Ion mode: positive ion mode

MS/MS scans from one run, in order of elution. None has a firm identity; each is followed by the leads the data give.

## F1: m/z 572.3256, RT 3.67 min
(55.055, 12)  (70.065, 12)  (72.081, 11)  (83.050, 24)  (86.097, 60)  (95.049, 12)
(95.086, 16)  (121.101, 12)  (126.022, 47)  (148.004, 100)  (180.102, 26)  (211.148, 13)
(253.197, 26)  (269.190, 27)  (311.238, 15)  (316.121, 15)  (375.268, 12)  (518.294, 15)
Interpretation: Tentative formulas, best first: C29H50NO8S+ (score 0.60, explains 100%). Under C29H50NO8S+: main product ions: 269.190 C19H25O+, 126.022 C2H8NO3S+, 86.097 C5H12N+. Neutral losses: 3 H2O to 518.294.

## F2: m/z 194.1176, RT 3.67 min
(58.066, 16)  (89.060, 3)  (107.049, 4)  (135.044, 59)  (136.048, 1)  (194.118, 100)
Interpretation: Tentatively (4-carboxyphenyl)methyl-trimethylazanium, C[N+](C)(C)Cc1ccc(C(=O)O)cc1 (C11H16NO2, [M]+). Confidence 0.58.
Structure candidates for C11H16NO2 [M]+, most likely first: (4-carboxyphenyl)methyl-trimethylazanium, C[N+](C)(C)Cc1ccc(C(=O)O)cc1 0.58 | (3-carboxyphenyl)methyl-trimethylazanium, C[N+](C)(C)Cc1cccc(C(=O)O)c1 0.06 | something else 0.36

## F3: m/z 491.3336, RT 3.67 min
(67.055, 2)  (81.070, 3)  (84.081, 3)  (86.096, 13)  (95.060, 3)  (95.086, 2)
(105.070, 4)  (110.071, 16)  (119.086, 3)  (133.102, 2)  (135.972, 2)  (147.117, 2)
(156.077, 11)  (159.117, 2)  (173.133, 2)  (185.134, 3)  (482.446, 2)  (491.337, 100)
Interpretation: By mass alone: 105.070 C8H9+, 86.096 C5H12N+, 84.081 C5H10N+.

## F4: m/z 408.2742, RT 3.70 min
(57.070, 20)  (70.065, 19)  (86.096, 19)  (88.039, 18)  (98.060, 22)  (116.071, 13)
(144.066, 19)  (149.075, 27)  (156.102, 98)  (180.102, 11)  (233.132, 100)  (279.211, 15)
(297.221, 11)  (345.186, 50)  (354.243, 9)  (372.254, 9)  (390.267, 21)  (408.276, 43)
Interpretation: Ion formula probably C23H38NO5+. Confidence 0.53.

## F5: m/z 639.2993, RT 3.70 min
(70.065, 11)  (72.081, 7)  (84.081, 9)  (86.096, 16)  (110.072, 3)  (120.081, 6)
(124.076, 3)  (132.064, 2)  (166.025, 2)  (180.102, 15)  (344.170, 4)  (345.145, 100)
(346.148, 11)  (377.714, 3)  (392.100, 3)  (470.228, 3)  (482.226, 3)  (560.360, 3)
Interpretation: By mass alone: 86.096 C5H12N+, 84.081 C5H10N+, 70.065 C4H8N+.

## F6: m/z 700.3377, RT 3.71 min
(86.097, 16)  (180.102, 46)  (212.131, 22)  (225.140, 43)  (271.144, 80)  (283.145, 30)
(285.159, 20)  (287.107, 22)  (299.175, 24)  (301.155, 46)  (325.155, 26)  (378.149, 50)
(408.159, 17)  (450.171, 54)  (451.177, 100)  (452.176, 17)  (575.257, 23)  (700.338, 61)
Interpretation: By mass alone: 86.097 C5H12N+.

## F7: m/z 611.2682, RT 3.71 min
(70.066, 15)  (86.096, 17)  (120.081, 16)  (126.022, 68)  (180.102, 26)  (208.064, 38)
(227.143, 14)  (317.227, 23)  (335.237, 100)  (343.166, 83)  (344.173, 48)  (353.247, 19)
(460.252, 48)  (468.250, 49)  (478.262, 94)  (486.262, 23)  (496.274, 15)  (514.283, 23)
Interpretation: Peaks explained: 460.252 C22H38NO9+, 208.064 C7H14NO4S+, 180.102 C10H14NO2+, 126.022 C2H8NO3S+. Ion C26H47N2O10S2+, likely [M+NH4]+ of C26H43NO10S2; structure open. Confidence 0.76.
Structure candidates for C26H43NO10S2 [M+NH4]+, most likely first: CC(CCC(=O)NCCS(=O)(=O)O)C1CCC2C3C(=O)CC4CC(OS(=O)(=O)O)CCC4(C)C3CC(O)C12C (in silico) 0.12 | something else 0.88

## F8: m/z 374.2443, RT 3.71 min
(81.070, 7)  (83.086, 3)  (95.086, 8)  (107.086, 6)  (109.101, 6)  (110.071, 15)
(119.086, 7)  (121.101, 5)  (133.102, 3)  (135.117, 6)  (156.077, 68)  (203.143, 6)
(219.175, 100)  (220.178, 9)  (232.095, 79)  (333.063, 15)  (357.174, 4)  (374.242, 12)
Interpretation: Ion C21H32N3O3+, likely [M+H]+ of C21H31N3O3; structure open. This scan alone may not settle the call. Confidence 0.90.
Structure candidates for C21H31N3O3 [M+H]+, most likely first: CC(C)(C)c1cc(CNC(Cc2cnc[nH]2)C(=O)O)cc(C(C)(C)C)c1O (in silico) 0.16 | something else 0.84

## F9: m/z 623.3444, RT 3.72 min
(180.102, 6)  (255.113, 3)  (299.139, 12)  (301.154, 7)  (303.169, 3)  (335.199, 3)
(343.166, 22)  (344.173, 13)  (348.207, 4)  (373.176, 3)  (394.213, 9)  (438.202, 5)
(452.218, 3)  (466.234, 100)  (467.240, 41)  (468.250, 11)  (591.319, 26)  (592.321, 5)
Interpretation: Ion formula probably C34H47N4O7+. Confidence 0.66.

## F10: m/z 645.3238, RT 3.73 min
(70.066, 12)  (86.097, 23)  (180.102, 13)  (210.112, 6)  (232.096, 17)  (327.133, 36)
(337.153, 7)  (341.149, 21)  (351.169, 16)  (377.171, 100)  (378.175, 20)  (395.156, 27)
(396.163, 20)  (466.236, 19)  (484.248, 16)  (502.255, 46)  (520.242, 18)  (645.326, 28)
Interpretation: Ion formula probably C34H46N4NaO7+. Another ion of the same compound would help confirm this. Confidence 0.55.

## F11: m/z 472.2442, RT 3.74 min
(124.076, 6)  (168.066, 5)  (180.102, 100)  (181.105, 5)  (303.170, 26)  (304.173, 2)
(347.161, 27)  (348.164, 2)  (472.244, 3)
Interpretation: Ion formula probably C25H34N3O6+. Another ion of the same compound would help confirm this. Confidence 0.73.

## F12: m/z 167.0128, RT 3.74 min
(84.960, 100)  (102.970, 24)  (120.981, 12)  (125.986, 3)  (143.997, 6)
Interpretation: Reads as inorganic or metal-containing ion. Confidence 0.80.

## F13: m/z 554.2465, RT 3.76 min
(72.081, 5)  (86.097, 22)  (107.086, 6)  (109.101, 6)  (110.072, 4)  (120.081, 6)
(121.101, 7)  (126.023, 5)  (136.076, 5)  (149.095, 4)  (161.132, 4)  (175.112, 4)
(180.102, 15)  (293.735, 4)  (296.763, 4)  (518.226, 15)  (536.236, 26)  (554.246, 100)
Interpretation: Neutral losses: H2O to 536.236, 2 H2O to 518.226. By mass alone: 121.101 C9H13+, 107.086 C8H11+, 86.097 C5H12N+.

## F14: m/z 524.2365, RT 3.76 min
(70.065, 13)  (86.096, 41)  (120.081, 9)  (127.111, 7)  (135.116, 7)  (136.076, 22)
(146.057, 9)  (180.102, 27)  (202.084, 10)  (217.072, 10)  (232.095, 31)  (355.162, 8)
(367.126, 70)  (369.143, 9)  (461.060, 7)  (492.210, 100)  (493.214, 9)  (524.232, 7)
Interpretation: Neutral losses: CH4O to 492.210. By mass alone: 136.076 C8H10NO+, 86.096 C5H12N+, 70.065 C4H8N+.

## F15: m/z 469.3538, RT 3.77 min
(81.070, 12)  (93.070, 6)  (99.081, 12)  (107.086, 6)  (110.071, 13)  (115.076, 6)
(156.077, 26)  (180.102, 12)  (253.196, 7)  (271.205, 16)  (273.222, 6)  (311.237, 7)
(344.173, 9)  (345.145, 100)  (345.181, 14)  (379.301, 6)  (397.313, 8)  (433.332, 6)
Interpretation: Ion formula probably C27H49O6+. Much of the strong signal is not assigned to this ion.

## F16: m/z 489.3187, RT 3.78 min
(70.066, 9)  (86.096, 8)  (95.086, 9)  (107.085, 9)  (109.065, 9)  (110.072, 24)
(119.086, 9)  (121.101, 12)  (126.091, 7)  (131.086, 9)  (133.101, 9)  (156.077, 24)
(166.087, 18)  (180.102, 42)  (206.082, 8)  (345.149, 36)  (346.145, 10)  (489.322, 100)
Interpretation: By mass alone: 156.077 C6H10N3O2+, 121.101 C9H13+, 107.085 C8H11+.

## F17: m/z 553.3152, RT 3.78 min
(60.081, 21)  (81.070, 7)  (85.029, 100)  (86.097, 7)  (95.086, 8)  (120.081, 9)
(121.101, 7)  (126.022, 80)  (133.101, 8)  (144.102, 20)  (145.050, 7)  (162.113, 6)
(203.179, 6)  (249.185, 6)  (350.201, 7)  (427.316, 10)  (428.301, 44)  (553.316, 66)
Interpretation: Ion formula probably C25H49N2O9S+. Confidence 0.56.
Structure candidates for C25H48N2O9S [M+H]+, most likely first: C[N+](C)(C)CC(CC(=O)[O-])OC(=O)CC(O)CCCCCCCCCCCCC(=O)NCCS(=O)(=O)O (in silico) 0.12 | something else 0.88

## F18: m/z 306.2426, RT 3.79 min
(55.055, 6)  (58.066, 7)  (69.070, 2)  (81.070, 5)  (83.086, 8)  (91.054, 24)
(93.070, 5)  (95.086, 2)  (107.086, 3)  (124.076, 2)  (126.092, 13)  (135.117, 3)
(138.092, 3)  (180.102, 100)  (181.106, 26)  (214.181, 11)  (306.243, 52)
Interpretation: Ion C19H32NO2+, likely [M]+ of C19H32NO2; structure open. This scan alone may not settle the call. Confidence 0.85.
Structure candidates for C19H32NO2 [M]+, most likely first: C[N+](C)(CCCCCCCCCC(=O)O)Cc1ccccc1 (in silico) 0.17 | something else 0.83

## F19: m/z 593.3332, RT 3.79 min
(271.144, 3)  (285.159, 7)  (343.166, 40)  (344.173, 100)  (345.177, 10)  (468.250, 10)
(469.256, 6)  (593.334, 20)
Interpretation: Ion C33H45N4O6+, likely [M+H]+ of C33H44N4O6; structure open. Likely class: Tetrapyrroles and derivatives. Confidence 0.74.
Structure candidates for C33H44N4O6 [M+H]+, most likely first: CCC1=C(C)C(Cc2[nH]c(C=C3N=C(CC4NC(=O)C(C)C4CC)C(C)=C3CCC(=O)O)c(CCC(=O)O)c2C)NC1=O (in silico) 0.16 | something else 0.84

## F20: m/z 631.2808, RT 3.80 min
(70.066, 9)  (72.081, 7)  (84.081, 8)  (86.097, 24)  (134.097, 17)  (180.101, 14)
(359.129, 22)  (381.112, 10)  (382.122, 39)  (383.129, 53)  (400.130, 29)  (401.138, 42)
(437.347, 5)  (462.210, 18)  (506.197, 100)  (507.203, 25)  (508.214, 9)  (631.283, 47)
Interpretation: By mass alone: 134.097 C9H12N+, 86.097 C5H12N+, 70.066 C4H8N+.

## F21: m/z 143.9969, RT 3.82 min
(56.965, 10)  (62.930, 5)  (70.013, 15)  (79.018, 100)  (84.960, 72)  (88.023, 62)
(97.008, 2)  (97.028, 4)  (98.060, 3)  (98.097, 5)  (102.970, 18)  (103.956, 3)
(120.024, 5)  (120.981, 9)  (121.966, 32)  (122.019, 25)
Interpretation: Reads as inorganic or metal-containing ion. This scan alone may not settle the call. Confidence 0.78.

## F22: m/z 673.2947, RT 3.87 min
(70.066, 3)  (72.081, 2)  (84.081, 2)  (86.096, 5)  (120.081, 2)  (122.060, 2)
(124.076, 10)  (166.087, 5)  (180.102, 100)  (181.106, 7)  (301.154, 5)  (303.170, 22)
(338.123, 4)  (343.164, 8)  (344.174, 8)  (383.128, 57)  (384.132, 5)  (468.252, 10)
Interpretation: By mass alone: 166.087 C9H12NO2+, 86.096 C5H12N+.

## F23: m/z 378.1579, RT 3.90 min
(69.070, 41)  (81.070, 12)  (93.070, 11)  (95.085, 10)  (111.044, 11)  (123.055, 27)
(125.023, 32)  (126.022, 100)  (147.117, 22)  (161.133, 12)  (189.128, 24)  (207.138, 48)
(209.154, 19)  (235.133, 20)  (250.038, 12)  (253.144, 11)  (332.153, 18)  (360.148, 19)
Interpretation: Tentative formulas, best first: C16H28NO7S+ (score 0.60, explains 94%); C19H25ClN3O3+ (score 0.22, explains 96%); C18H25N3O4P+ (score 0.16, explains 100%). The first would be C16H27NO7S as [M+H]+. Neutral losses: H2O to 360.148, CH2O2 to 332.153. By mass alone: 161.133 C12H17+, 147.117 C11H15+, 69.070 C5H9+.

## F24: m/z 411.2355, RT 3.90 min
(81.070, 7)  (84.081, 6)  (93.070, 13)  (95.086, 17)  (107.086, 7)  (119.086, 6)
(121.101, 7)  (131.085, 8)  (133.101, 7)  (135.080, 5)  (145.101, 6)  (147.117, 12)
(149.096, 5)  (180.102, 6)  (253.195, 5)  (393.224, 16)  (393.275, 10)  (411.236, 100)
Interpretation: Tentative formulas, best first: C17H35N2O9+ (score 0.23, explains 90%). Neutral losses: H2O to 393.224. By mass alone: 147.117 C11H15+, 95.086 C7H11+, 93.070 C7H9+.

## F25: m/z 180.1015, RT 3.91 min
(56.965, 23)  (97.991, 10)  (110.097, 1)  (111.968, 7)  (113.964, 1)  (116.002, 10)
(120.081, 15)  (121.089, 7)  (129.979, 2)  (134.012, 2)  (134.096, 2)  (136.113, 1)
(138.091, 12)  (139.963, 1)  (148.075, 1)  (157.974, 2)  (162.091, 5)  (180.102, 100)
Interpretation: Fragments: 138.091 C8H12NO+, 120.081 C8H10N+. The ion is C10H14NO2+.
